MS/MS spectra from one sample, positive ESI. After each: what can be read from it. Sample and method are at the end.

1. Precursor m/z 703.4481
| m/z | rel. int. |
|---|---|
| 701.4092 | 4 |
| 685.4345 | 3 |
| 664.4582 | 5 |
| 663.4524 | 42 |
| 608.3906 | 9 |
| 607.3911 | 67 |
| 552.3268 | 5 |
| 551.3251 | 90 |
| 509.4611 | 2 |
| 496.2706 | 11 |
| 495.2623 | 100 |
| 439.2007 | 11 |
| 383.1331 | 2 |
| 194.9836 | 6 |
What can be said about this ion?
Ion formula probably C42H65NaO5P+. Estimated probability 0.87. Eluted at 8.5 min.
Peaks: 439.2007 C24H33NaO4P+ | 495.2623 C28H41NaO4P+ | 496.2706 C28H42NaO4P+• | 551.3251 C32H49NaO4P+ (loss of C10H16O) | 607.3911 C38H56O4P+ (loss of C4H9NaO)

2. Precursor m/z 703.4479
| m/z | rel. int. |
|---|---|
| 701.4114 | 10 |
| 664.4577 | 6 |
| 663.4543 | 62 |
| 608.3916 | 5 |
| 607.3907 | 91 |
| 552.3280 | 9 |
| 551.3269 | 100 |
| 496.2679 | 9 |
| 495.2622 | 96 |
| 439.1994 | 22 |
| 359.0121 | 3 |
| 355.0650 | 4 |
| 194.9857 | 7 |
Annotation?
Ion formula probably C42H65NaO5P+. Estimated probability 0.87. Eluted at 8.5 min.
Peaks: 439.1994 C24H33NaO4P+ | 495.2622 C28H41NaO4P+ | 663.4543 C42H64O4P+ (loss of HNaO)

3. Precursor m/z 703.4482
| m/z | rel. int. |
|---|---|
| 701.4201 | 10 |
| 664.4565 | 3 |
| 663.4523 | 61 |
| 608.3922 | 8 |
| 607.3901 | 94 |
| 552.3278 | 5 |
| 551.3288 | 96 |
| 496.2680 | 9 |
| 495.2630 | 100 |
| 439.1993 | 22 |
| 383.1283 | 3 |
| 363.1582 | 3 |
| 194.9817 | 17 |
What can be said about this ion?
Ion formula probably C42H65NaO5P+. Estimated probability 0.87. Eluted at 8.5 min.
Peaks: 194.9817 C6H5NaO4P+ | 495.2630 C28H41NaO4P+ | 551.3288 C34H48O4P+ (loss of C8H17NaO)

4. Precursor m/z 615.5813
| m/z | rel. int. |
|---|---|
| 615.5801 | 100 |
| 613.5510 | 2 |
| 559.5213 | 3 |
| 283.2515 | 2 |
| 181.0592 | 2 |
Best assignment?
Likely inorganic or metal-containing ion. A better scan would help confirm this. Estimated probability 0.78. Eluted at 8.8 min.

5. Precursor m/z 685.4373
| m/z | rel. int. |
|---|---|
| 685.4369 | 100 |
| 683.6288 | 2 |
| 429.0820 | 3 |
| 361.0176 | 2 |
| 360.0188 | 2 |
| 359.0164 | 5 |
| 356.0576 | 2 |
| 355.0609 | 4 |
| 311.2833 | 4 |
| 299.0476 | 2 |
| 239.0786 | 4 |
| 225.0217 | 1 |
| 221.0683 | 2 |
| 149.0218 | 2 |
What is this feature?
Composition C42H63NaO4P+; not identified further. This ion alone may not settle the call. Eluted at 8.9 min.

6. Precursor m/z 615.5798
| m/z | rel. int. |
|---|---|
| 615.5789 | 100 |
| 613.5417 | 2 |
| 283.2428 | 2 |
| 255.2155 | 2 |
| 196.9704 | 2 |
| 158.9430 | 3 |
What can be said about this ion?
Likely inorganic or metal-containing ion. Estimated probability 0.65. Eluted at 8.9 min.

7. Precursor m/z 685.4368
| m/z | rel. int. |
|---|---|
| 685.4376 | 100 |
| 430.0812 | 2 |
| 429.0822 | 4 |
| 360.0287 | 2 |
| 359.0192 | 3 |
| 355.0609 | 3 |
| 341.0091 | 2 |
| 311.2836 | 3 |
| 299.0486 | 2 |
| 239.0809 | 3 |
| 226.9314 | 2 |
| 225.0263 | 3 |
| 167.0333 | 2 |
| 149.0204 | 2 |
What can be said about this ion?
Composition C42H63NaO4P+; not identified further. This ion alone may not settle the call. Eluted at 8.9 min.

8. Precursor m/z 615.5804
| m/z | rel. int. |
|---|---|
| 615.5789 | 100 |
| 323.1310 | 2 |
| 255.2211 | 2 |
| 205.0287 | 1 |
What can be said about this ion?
Ion formula probably C38H76N2NaO2+. A better scan would help confirm this. Eluted at 8.9 min.

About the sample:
Sample origin: Staphylococcus sp.
Instrument: impact HD
Preparation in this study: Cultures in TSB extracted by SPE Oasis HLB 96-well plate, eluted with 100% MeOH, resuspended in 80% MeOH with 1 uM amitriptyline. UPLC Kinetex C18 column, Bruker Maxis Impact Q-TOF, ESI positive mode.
Material: culture extract of skin isolate
Setting: human skin isolate
Medium: TSB
Extract: SPE HLB, 100% MeOH elution
Study: Human Skin Microbiome Isolates
Tags: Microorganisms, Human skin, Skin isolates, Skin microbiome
